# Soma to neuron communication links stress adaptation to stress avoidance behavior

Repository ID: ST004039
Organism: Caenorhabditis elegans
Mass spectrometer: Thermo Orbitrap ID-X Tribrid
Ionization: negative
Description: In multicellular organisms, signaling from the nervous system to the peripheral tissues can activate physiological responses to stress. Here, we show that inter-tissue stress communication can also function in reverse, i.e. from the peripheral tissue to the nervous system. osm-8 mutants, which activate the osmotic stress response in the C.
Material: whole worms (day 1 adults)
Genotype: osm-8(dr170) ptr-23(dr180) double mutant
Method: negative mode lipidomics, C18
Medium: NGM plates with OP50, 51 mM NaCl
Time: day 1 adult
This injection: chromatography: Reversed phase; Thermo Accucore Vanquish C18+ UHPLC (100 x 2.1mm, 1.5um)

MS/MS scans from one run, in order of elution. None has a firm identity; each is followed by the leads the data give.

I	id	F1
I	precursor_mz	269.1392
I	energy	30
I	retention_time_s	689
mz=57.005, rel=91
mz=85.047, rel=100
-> Ion formula probably C14H21O5-. A better scan would help confirm this. The spectrum may be mixed.

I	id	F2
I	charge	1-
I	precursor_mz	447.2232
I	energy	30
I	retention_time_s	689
mz=57.034, rel=62, ion=C3H5O-
mz=59.010, rel=52
mz=59.014, rel=100, ion=C2H3O2-
mz=67.008, rel=53
mz=87.009, rel=70, ion=C3H3O3-
mz=113.061, rel=86, ion=C6H9O2-
-> Ion formula probably C21H35O10-. A better scan would help confirm this. Confidence 0.77.

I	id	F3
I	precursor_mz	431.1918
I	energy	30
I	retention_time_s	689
mz=56.416, rel=26
mz=59.014, rel=100, ion=C2H3O2-
mz=87.009, rel=52, ion=C3H3O3-
mz=378.770, rel=25
-> Ion formula probably C20H31O10-. Confidence 0.89. The spectrum may be mixed.

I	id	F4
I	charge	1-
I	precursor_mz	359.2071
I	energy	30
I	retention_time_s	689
mz=59.014, rel=100, ion=C2H3O2-
mz=60.210, rel=10
mz=74.797, rel=11
mz=87.009, rel=20, ion=C3H3O3-
mz=87.046, rel=16, ion=C4H7O2-
mz=126.635, rel=11
mz=250.607, rel=12
-> The ion is C18H31O7-. Confidence 0.98. The spectrum may be mixed.

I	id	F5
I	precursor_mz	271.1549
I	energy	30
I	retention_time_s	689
mz=59.014, rel=100, ion=C2H3O2-
mz=72.878, rel=45
mz=87.009, rel=88, ion=C3H3O3-
mz=183.103, rel=70, ion=C10H15O3-
mz=213.151, rel=56
mz=225.187, rel=58
mz=271.155, rel=67, ion=precursor
-> Ion formula probably C14H23O5-. A better scan would help confirm this. Confidence 0.86. The spectrum may be mixed.

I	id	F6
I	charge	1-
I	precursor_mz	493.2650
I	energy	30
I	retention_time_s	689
mz=57.035, rel=45, ion=C3H5O-
mz=59.014, rel=100, ion=C2H3O2-
mz=97.066, rel=43, ion=C6H9O-
mz=107.843, rel=28
mz=228.122, rel=31
-> Ion formula probably C23H41O11-. This ion alone may not settle the call. Confidence 0.83. The spectrum may be mixed.

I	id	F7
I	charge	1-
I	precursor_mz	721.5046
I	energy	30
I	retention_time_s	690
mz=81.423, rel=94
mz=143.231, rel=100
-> Ion formula probably C45H69O7-. A better scan would help confirm this. Much of the strong signal is not assigned to this ion.

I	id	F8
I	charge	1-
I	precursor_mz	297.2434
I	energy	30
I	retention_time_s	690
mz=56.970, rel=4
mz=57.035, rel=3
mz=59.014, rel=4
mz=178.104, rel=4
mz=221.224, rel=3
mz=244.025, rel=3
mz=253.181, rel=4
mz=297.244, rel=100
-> The ion is C18H33O3-.

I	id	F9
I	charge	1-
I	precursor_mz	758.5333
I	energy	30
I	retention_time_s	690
mz=120.163, rel=3
mz=269.248, rel=29, ion=C17H33O2-
mz=281.248, rel=100, ion=C18H33O2-
mz=281.285, rel=5, ion=C19H37O-
mz=282.254, rel=5
mz=528.289, rel=3
mz=758.535, rel=28, ion=precursor
-> Ion formula probably C41H77NO9P-. A better scan would help confirm this. Confidence 0.84.

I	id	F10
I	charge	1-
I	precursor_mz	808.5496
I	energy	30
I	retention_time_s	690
mz=152.997, rel=7
mz=192.003, rel=6
mz=257.228, rel=26
mz=269.249, rel=9, ion=C17H33O2-
mz=277.218, rel=21, ion=C18H29O2-
mz=283.265, rel=6, ion=C18H35O2-
mz=301.217, rel=100, ion=C20H29O2-
mz=524.336, rel=12, ion=C25H51NO8P-
mz=726.506, rel=7, ion=C40H73NO8P-
mz=808.549, rel=34, ion=precursor
-> Probably PE 40:5;O, C45H80NO9P, as [M-H]-. Confidence 0.82.

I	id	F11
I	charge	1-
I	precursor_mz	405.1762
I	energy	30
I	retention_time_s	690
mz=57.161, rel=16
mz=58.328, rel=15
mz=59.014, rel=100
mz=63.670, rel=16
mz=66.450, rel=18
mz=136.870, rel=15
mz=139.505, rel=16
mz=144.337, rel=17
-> The ion is C18H29O10-. A better scan would help confirm this. Much of the strong signal is not assigned to this ion. The spectrum may be mixed.

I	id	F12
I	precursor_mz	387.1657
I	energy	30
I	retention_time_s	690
mz=57.035, rel=16, ion=C3H5O-
mz=59.014, rel=100, ion=C2H3O2-
mz=63.949, rel=14
mz=64.080, rel=15
mz=87.009, rel=19, ion=C3H3O3-
mz=88.982, rel=14
mz=200.153, rel=14
mz=223.951, rel=13
-> The ion is C18H27O9-. A better scan would help confirm this. Confidence 0.97. The spectrum may be mixed.

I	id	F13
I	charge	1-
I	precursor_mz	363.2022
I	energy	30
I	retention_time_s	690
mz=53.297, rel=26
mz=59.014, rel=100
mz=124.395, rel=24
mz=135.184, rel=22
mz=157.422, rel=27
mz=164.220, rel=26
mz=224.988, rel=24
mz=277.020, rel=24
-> Ion formula probably C17H31O8-. Much of the strong signal is not assigned to this ion.

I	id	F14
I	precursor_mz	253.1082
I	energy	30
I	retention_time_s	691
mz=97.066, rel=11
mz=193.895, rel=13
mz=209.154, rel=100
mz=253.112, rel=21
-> Ion formula probably C13H17O5-. This ion alone may not settle the call. The spectrum may be mixed.

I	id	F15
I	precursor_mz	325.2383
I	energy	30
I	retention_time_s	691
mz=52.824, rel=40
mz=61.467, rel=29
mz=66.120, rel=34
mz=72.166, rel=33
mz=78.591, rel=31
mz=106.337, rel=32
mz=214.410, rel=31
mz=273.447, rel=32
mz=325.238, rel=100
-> The ion is C19H33O4-. A better scan would help confirm this. Much of the strong signal is not assigned to this ion. The spectrum may be mixed.

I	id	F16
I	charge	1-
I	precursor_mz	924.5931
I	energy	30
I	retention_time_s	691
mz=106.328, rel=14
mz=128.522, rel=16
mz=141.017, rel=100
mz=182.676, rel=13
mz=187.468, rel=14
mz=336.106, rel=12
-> Ion formula probably C50H87NO12P-. This ion alone may not settle the call. Much of the strong signal is not assigned to this ion.

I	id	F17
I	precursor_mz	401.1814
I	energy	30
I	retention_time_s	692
mz=59.014, rel=100, ion=C2H3O2-
mz=140.999, rel=16
mz=268.214, rel=15
mz=272.965, rel=16
-> The ion is C19H29O9-. A better scan would help confirm this. Confidence 0.94. The spectrum may be mixed.

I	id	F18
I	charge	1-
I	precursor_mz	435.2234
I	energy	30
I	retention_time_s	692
mz=59.014, rel=100, ion=C2H3O2-
mz=99.046, rel=29, ion=C5H7O2-
mz=100.924, rel=25
mz=113.060, rel=31, ion=C6H9O2-
mz=355.001, rel=29
mz=370.375, rel=25
-> The ion is C20H35O10-. A better scan would help confirm this. Confidence 0.95.

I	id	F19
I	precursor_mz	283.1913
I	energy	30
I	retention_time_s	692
mz=57.034, rel=23, ion=C3H5O-
mz=59.014, rel=24, ion=C2H3O2-
mz=83.050, rel=39, ion=C5H7O-
mz=139.830, rel=19
mz=206.206, rel=19
mz=239.204, rel=25
mz=283.194, rel=100, ion=precursor
-> Ion formula probably C16H27O4-. Confidence 0.81. The spectrum may be mixed.
